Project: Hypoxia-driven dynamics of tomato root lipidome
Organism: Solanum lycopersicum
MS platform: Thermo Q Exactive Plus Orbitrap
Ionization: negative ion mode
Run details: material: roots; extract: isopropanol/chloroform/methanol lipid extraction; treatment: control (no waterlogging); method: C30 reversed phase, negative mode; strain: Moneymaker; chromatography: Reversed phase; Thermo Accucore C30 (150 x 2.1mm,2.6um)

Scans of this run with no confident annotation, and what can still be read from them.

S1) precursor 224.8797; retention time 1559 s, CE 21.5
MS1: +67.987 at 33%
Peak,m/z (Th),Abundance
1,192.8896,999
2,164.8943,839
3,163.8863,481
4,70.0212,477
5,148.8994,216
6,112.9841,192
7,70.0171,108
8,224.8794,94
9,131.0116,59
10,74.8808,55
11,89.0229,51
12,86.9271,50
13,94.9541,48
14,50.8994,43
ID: Reads as inorganic or metal-containing ion.

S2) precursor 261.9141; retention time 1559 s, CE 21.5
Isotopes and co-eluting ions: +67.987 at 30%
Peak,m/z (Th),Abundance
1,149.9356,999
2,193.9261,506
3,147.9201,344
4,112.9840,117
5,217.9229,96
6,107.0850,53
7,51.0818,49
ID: Reads as inorganic or metal-containing ion.

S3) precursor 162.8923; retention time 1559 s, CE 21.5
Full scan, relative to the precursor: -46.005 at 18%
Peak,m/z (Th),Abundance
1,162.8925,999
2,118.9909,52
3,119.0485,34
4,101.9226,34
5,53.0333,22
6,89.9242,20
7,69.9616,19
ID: Reads as inorganic or metal-containing ion. A better scan would help confirm this.

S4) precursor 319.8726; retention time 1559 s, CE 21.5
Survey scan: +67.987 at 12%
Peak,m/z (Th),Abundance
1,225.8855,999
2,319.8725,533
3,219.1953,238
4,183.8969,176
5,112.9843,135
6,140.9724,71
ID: Reads as inorganic or metal-containing ion.

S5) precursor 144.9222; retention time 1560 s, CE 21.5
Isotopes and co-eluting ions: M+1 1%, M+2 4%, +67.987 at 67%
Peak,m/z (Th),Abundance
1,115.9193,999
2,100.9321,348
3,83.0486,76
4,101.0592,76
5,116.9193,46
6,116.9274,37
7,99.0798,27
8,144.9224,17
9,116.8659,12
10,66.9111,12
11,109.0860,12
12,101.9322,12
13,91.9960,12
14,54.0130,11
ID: Reads as inorganic or metal-containing ion.

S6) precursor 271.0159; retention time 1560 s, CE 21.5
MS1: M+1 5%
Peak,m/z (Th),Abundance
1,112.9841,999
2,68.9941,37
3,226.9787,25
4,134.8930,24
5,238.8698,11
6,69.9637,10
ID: Reads as inorganic or metal-containing ion.

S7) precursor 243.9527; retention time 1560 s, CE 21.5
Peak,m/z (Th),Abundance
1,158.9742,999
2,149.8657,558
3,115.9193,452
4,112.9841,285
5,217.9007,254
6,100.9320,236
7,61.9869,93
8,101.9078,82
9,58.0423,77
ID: Reads as inorganic or metal-containing ion.

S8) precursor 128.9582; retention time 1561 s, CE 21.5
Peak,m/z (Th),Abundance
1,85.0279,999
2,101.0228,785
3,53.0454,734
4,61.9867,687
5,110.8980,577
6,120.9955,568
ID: Reads as inorganic or metal-containing ion. A better scan would help confirm this. The spectrum may be mixed.

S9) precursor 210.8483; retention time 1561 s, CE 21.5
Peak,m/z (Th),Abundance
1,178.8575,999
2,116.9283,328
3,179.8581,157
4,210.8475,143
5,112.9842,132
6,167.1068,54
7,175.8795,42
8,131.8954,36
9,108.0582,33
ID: Reads as inorganic or metal-containing ion. The spectrum may be mixed.

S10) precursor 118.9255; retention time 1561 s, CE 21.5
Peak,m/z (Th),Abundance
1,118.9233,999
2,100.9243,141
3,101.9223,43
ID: Reads as inorganic or metal-containing ion. A better scan would help confirm this. The spectrum may be mixed.

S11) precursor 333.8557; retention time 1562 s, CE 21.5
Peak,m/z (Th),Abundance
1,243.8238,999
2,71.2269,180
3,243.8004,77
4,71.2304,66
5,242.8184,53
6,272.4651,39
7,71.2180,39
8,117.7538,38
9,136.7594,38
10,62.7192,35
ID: Reads as inorganic or metal-containing ion. A better scan would help confirm this.

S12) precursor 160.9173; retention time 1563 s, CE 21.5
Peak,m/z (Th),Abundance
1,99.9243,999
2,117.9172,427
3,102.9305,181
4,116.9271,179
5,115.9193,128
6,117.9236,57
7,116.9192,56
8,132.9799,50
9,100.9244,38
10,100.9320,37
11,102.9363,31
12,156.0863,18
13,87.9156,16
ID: Reads as inorganic or metal-containing ion. The spectrum may be mixed.

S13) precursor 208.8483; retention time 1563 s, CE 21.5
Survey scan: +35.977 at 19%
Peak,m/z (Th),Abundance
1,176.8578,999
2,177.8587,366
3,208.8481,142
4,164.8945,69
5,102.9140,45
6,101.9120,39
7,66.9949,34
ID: Reads as inorganic or metal-containing ion.

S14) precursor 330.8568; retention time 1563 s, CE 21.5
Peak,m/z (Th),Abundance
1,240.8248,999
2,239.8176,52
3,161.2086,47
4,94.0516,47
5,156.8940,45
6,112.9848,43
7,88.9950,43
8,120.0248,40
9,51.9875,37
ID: Reads as inorganic or metal-containing ion. A better scan would help confirm this.

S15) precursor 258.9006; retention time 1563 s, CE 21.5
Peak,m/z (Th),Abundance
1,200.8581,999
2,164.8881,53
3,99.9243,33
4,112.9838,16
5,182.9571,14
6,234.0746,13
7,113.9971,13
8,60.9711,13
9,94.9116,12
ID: Reads as inorganic or metal-containing ion.

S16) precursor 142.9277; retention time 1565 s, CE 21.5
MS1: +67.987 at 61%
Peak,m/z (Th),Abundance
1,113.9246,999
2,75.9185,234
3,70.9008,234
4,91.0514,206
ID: Reads as inorganic or metal-containing ion.

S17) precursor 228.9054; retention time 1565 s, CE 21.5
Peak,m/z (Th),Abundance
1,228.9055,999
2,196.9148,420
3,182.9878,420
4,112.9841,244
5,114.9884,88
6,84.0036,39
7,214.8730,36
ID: Reads as inorganic or metal-containing ion.

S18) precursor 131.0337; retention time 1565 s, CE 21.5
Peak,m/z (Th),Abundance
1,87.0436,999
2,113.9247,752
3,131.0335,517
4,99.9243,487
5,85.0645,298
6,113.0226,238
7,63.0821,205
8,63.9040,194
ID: Losses from the precursor: CO2 to 87.0436. No formula scored well. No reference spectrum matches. The spectrum may be mixed.

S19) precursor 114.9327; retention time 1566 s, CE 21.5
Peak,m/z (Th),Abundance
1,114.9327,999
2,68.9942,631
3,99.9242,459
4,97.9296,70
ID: Reads as inorganic or metal-containing ion. A better scan would help confirm this. The spectrum may be mixed.

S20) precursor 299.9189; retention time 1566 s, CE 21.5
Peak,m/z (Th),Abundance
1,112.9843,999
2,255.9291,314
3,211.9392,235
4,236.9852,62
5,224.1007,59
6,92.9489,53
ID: Reads as inorganic or metal-containing ion.

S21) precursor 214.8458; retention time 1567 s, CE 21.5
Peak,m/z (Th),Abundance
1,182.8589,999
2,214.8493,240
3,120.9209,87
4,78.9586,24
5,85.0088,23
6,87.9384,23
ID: Reads as inorganic or metal-containing ion. A better scan would help confirm this. The spectrum may be mixed.

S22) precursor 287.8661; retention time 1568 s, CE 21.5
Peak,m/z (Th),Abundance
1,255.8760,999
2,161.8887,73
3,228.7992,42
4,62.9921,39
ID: Reads as inorganic or metal-containing ion.

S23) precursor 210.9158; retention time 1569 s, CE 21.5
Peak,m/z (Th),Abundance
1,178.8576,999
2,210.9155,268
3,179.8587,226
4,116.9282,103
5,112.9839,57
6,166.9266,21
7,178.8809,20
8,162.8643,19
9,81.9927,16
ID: Reads as inorganic or metal-containing ion. The spectrum may be mixed.

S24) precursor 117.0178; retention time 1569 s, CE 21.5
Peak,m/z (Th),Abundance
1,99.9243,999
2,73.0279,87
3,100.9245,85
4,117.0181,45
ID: Reads as inorganic or metal-containing ion. A better scan would help confirm this. The spectrum may be mixed.

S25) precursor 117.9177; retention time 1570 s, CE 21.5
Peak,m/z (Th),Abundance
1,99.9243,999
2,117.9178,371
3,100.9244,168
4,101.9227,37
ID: Reads as inorganic or metal-containing ion. A better scan would help confirm this. The spectrum may be mixed.

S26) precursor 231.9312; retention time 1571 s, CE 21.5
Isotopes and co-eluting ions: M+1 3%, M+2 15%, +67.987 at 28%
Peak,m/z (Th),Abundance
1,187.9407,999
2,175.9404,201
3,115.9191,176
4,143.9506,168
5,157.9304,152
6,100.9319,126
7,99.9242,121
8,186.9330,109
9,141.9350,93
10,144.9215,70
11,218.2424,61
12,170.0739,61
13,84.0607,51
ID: Reads as inorganic or metal-containing ion.

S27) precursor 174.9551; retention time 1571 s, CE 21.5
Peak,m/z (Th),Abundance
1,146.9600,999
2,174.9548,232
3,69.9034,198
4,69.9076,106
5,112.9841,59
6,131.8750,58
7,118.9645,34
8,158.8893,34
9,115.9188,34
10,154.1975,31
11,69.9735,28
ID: Reads as inorganic or metal-containing ion.

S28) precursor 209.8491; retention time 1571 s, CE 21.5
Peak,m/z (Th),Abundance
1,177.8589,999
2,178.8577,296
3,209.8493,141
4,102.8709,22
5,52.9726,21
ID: Reads as inorganic or metal-containing ion.

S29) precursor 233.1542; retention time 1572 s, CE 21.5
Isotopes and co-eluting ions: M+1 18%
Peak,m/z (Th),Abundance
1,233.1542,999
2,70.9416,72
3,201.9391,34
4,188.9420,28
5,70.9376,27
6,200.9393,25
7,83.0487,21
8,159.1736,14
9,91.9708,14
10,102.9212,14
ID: Reads as inorganic or metal-containing ion.
